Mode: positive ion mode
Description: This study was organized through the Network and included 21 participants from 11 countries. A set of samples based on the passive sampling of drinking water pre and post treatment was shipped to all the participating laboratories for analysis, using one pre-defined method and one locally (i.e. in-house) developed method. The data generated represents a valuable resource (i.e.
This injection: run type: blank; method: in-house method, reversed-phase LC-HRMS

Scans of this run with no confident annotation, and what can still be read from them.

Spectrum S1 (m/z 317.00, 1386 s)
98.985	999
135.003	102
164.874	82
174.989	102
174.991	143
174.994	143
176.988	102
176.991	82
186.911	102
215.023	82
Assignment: Likely inorganic or metal-containing ion. This scan alone may not settle the call. Confidence 0.78.

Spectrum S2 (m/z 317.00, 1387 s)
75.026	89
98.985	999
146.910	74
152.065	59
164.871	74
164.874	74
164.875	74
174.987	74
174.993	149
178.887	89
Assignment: Likely inorganic or metal-containing ion. This scan alone may not settle the call. Confidence 0.78.

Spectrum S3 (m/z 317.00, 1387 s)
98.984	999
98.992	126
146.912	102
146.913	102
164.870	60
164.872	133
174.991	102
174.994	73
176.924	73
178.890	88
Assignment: Likely inorganic or metal-containing ion. This scan alone may not settle the call. Confidence 0.78.

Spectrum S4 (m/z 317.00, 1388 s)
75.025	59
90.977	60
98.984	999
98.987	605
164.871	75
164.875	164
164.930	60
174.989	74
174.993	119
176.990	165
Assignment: Likely inorganic or metal-containing ion. This scan alone may not settle the call. Confidence 0.78.

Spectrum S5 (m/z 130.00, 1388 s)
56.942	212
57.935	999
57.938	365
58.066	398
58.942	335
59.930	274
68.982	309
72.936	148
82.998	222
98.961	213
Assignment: Likely inorganic or metal-containing ion. Confidence 0.65.

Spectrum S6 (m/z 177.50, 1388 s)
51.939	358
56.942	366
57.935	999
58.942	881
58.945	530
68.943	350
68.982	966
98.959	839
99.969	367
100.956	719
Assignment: Likely inorganic or metal-containing ion. Confidence 0.80.

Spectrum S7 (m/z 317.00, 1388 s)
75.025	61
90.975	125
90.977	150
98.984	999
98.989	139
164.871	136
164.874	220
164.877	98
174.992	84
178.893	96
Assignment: Likely inorganic or metal-containing ion. Confidence 0.65.

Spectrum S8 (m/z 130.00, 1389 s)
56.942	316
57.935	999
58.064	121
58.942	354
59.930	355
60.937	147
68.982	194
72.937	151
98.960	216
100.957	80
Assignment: Likely inorganic or metal-containing ion. Confidence 0.80.

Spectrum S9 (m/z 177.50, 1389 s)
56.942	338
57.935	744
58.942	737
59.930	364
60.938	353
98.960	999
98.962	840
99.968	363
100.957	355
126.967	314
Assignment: Likely inorganic or metal-containing ion. Confidence 0.80.

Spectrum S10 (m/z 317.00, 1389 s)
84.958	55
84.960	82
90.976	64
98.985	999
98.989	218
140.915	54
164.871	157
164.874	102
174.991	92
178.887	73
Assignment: Likely inorganic or metal-containing ion. Confidence 0.65.

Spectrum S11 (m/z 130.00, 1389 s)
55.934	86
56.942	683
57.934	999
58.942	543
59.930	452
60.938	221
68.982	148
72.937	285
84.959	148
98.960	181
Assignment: Likely inorganic or metal-containing ion. Confidence 0.80.

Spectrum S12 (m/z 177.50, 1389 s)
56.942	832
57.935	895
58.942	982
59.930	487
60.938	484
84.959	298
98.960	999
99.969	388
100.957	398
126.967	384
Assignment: Likely inorganic or metal-containing ion. Confidence 0.80.

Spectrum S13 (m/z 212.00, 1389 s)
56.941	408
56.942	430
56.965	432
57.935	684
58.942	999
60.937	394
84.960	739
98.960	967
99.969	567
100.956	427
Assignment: Likely inorganic or metal-containing ion. Confidence 0.65.

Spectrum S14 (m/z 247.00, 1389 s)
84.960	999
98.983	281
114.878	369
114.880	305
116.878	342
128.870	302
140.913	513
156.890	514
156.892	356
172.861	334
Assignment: Likely inorganic or metal-containing ion. Confidence 0.80.

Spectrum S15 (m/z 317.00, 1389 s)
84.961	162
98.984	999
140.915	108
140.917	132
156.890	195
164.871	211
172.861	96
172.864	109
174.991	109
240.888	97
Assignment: Likely inorganic or metal-containing ion. Confidence 0.65.

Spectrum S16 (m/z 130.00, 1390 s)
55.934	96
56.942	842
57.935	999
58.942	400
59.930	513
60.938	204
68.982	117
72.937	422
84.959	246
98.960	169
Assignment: Likely inorganic or metal-containing ion. Confidence 0.80.

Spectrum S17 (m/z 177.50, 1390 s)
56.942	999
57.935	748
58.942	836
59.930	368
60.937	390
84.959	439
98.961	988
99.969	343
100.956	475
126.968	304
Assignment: Likely inorganic or metal-containing ion. Confidence 0.80.

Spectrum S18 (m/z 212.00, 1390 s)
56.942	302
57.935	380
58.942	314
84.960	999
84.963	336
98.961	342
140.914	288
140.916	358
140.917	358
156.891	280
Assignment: Likely inorganic or metal-containing ion. Confidence 0.80.

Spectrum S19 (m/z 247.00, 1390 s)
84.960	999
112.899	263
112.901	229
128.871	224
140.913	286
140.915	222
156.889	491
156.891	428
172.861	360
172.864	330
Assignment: Likely inorganic or metal-containing ion. Confidence 0.80.

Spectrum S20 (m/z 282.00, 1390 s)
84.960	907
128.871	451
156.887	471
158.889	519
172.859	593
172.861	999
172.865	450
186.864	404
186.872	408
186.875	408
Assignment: Likely inorganic or metal-containing ion. Confidence 0.80.

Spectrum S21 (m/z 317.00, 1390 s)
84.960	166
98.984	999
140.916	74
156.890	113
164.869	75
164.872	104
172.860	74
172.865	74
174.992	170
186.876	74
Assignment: Likely inorganic or metal-containing ion. Confidence 0.65.

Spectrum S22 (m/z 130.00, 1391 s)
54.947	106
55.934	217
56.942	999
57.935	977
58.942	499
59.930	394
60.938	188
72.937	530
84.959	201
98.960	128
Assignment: Likely inorganic or metal-containing ion. Confidence 0.80.

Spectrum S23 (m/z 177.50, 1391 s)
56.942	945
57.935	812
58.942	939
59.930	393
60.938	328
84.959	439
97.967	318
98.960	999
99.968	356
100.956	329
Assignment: Likely inorganic or metal-containing ion. Confidence 0.80.

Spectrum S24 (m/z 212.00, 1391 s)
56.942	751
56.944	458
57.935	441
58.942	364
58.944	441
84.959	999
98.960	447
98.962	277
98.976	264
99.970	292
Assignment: Likely inorganic or metal-containing ion. Confidence 0.80.

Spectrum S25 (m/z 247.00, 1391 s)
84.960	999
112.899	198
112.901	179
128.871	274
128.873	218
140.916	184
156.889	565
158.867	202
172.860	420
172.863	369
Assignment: Likely inorganic or metal-containing ion. Confidence 0.80.

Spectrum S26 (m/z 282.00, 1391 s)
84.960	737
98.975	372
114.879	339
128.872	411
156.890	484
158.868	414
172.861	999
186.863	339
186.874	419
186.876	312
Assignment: Likely inorganic or metal-containing ion. Confidence 0.80.

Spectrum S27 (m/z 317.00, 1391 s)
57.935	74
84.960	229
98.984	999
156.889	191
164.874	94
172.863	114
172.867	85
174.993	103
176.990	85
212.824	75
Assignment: Likely inorganic or metal-containing ion. Confidence 0.65.

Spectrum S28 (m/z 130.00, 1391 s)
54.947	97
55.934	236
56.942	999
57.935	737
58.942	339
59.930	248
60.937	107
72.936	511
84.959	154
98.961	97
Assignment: Likely inorganic or metal-containing ion. Confidence 0.80.

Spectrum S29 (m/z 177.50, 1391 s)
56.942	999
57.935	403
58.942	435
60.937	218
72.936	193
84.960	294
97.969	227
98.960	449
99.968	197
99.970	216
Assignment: Likely inorganic or metal-containing ion. Confidence 0.80.

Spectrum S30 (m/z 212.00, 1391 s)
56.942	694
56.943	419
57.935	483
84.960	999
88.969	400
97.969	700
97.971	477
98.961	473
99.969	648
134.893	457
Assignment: Likely inorganic or metal-containing ion. Confidence 0.65.
